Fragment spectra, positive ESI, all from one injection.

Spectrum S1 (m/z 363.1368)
very strong, > 60 %:
234.0945 [C13H16NOS+ loss of C5H7NO3]
strong, 25–60 %:
206.0634 [C11H12NOS+ loss of C7H11NO3]
medium, 5–25 %:
84.0807 [C5H10N+],95.0854 [C7H11+],363.1362 [C18H23N2O4S+ (precursor)]
weak, ≤ 5 %:
67.0544 [C5H7+],70.0652 [C4H8N+],81.0699 [C6H9+],93.0698 [C7H9+]
Identity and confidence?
Best ion formula, uncertain: C18H23N2O4S+. tR 256 s.

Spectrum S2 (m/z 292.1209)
very strong, > 60 %:
122.0269 [C3H8NO2S+ loss of C9H14O3],135.0804 [C9H11O+ loss of C3H11NO4S]
strong, 25–60 %:
67.0544 [C5H7+],71.0855 [C5H11+],79.0541 [C6H7+],81.0699 [C6H9+],93.0699 [C7H9+ loss of C5H13NO5S],99.0804 [C6H11O+ loss of C6H11NO4S],107.0854 [C8H11+ loss of C4H11NO5S],109.0648 [C7H9O+ loss of C5H13NO4S],153.0907 [C9H13O2+ loss of C3H9NO3S],171.1019 [C9H15O3+ loss of C3H7NO2S],203.0737 [C9H15O3S+ loss of C3H7NO2],274.1112 [C12H20NO4S+ loss of H2O],292.1245 [C12H22NO5S+ (precursor)]
medium, 5–25 %:
55.0544 [C4H7+],57.0338 [C3H5O+],273.1847
Annotation?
Best ion formula, uncertain: C12H22NO5S+. tR 257 s.

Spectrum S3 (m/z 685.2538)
very strong, > 60 %:
587.2856 [C33H39N4O6+ loss of H2O4S]
strong, 25–60 %:
344.1749 [C22H22N3O+],462.2019 [C26H28N3O5+],685.2548 [C33H41N4O10S+ (precursor)]
medium, 5–25 %:
70.0650 [C4H8N+],86.0963 [C5H12N+],297.1226,316.1446 [C20H18N3O+],330.1579 [C12H28NO7S+],331.1667 [C21H21N3O+•],360.2057 [C23H26N3O+],390.1802,404.1942,418.2111,442.1390 [C25H20N3O5+],463.2076,560.1718 [C31H30NO7S+ loss of C2H11N3O3],561.1762 [C31H29O10+ loss of C2H12N4S]
Annotation?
C33H41N4O10S+; most likely C33H40N4O10S as [M+H]+. No structure assigned. Class: Tetrapyrroles and derivatives. tR 262 s.
Possible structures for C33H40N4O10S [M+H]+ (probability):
- CCC1=C(C)C(=CC2=NC(=Cc3[nH]c(CC4NC(=O)C(C)=C4C(C)OS(=O)(=O)O)c(C)c3CCC(=O)O)C(CCC(=O)O)=C2C)NC1=O (in silico) 0.10
- none of these 0.90

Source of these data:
Source: Mus musculus
Instrument: Q Exactive
Genotype: Baat knockout
Material: feces
Extract: 70% methanol
Title: BAAT knockout mouse metabolome
Tags: Mouse, bile acid, BAAT
